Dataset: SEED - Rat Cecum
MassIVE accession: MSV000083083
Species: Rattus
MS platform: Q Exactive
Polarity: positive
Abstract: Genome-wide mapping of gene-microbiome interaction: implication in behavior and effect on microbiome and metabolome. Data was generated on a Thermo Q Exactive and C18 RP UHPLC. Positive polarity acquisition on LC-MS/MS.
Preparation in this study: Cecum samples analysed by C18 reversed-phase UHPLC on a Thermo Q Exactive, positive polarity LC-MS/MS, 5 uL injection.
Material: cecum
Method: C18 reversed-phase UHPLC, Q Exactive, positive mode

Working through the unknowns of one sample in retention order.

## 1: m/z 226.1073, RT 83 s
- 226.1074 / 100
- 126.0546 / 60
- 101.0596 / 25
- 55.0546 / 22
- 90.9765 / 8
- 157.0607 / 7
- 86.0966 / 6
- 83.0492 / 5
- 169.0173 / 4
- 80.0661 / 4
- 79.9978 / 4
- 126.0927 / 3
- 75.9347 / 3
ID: Main product ions: 126.0546 C6H8NO2+, 101.0596 C5H9O2+, 86.0966 C5H12N+, 55.0546 C4H7+. Ion formula probably C11H16NO4+.
Structure candidates for C11H15NO4 [M+H]+, most likely first: 5-(3-hydroxy-2-methyl-4-oxo-1-pyridinyl)pentanoic acid, Cc1c(O)c(=O)ccn1CCCCC(=O)O: 0.35; none of these: 0.65

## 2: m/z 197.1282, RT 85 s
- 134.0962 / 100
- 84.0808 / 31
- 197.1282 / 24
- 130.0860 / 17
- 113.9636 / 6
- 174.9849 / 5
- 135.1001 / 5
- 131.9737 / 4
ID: [M+H]+ of C10H16N2O2, probably alpha-Amino-1H-pyrrole-1-hexanoic acid, NC(CCCCn1cccc1)C(=O)O. Class: Carboxylic acids and derivatives.
Structure candidates for C10H16N2O2 [M+H]+, most likely first: alpha-Amino-1H-pyrrole-1-hexanoic acid, NC(CCCCn1cccc1)C(=O)O: 0.71; none of these: 0.29

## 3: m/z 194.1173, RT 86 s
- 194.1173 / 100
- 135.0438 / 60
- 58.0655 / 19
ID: Precursor loses C3H9N to 135.0438. Fragments: 135.0438 C8H7O2+, 58.0655 C3H8N+. Tentatively (4-carboxyphenyl)methyl-trimethylazanium, C[N+](C)(C)Cc1ccc(C(=O)O)cc1 (C11H16NO2, [M]+).
Structure candidates for C11H16NO2 [M]+, most likely first: (4-carboxyphenyl)methyl-trimethylazanium, C[N+](C)(C)Cc1ccc(C(=O)O)cc1: 0.57; (3-carboxyphenyl)methyl-trimethylazanium, C[N+](C)(C)Cc1cccc(C(=O)O)c1: 0.06; none of these: 0.37

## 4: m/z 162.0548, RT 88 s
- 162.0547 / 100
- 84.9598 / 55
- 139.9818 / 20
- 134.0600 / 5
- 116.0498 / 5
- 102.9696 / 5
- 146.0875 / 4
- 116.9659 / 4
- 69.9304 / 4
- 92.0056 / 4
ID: Assigned ions: 134.0600 C8H8NO+, 116.0498 C8H6N+. Ion formula probably C9H8NO2+.

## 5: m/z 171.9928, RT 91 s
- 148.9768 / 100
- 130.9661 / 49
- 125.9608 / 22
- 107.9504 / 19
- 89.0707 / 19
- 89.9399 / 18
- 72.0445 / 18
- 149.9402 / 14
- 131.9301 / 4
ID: Reads as inorganic or metal-containing ion.

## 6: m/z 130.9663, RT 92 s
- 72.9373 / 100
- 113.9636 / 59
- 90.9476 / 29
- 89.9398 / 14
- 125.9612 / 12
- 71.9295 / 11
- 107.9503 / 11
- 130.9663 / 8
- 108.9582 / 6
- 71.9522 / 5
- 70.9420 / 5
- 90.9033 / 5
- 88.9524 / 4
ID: Reads as inorganic or metal-containing ion.

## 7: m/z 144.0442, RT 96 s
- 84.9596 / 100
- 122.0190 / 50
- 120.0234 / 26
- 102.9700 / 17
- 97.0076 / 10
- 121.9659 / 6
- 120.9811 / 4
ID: The ion is C9H6NO+. This ion alone may not settle the call. Some main peaks are unassigned, so the spectrum may be mixed.

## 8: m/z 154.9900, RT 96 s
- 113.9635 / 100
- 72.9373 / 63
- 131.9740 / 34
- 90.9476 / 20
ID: Reads as inorganic or metal-containing ion.

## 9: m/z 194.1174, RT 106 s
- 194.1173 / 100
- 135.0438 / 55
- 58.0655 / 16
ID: Precursor loses C3H9N to 135.0438. Fragments: 135.0438 C8H7O2+, 58.0655 C3H8N+. Tentatively (4-carboxyphenyl)methyl-trimethylazanium, C[N+](C)(C)Cc1ccc(C(=O)O)cc1 (C11H16NO2, [M]+).
Structure candidates for C11H16NO2 [M]+, most likely first: (4-carboxyphenyl)methyl-trimethylazanium, C[N+](C)(C)Cc1ccc(C(=O)O)cc1: 0.58; (3-carboxyphenyl)methyl-trimethylazanium, C[N+](C)(C)Cc1cccc(C(=O)O)c1: 0.06; none of these: 0.36

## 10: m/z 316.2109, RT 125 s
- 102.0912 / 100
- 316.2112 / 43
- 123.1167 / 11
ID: C16H30NO5+; most likely C16H29NO5 as [M+H]+. No structure assigned. A better scan would help confirm this.

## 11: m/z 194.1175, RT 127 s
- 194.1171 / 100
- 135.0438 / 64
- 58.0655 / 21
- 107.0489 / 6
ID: Precursor loses C3H9N to 135.0438. Main product ions: 135.0438 C8H7O2+, 107.0489 C7H7O+, 58.0655 C3H8N+. Tentatively (4-carboxyphenyl)methyl-trimethylazanium, C[N+](C)(C)Cc1ccc(C(=O)O)cc1 (C11H16NO2, [M]+).
Structure candidates for C11H16NO2 [M]+, most likely first: (4-carboxyphenyl)methyl-trimethylazanium, C[N+](C)(C)Cc1ccc(C(=O)O)cc1: 0.58; (3-carboxyphenyl)methyl-trimethylazanium, C[N+](C)(C)Cc1cccc(C(=O)O)c1: 0.06; none of these: 0.36

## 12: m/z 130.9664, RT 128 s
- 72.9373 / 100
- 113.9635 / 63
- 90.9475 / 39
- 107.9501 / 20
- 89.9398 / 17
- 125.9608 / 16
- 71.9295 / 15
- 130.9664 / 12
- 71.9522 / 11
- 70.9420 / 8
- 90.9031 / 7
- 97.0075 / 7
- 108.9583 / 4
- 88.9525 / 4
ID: Reads as inorganic or metal-containing ion.

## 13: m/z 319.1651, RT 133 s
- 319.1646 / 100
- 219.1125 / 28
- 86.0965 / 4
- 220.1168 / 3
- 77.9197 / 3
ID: C17H23N2O4+; most likely C17H22N2O4 as [M+H]+. No structure assigned. A better scan would help confirm this.

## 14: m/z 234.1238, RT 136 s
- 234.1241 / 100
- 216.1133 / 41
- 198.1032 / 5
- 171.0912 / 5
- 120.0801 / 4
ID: Precursor loses H2O to 216.1133, 2 H2O to 198.1032. Ion formula probably C12H16N3O2+. A better scan would help confirm this.

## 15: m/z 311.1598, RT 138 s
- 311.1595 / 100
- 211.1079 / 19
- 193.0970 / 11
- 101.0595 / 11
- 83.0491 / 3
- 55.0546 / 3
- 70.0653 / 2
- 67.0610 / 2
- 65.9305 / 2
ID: C15H23N2O5+; most likely C15H22N2O5 as [M+H]+. No structure assigned. A better scan would help confirm this.

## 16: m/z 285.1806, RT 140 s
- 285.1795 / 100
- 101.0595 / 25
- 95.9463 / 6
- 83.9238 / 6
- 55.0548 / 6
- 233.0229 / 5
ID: Fragments: 101.0595 C5H9O2+, 55.0548 C4H7+. Ion formula probably C14H25N2O4+.

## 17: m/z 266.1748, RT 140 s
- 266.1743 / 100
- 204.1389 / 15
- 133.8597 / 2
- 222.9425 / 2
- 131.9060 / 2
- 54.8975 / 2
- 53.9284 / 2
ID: C15H24NO3+; most likely C15H23NO3 as [M+H]+. No structure assigned.

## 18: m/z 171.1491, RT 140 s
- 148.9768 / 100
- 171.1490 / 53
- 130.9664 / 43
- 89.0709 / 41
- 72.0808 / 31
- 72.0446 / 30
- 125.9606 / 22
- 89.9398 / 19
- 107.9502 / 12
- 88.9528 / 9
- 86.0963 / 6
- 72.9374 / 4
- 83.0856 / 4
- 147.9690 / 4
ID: Peaks explained: 89.0709 C3H9N2O+, 86.0963 C5H12N+, 72.0808 C4H10N+, 72.0446 C3H6NO+. Ion formula probably C9H19N2O+. Some main peaks are unassigned, so the spectrum may be mixed.

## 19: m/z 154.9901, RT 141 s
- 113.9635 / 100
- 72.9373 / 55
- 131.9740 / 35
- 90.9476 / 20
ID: Reads as inorganic or metal-containing ion.
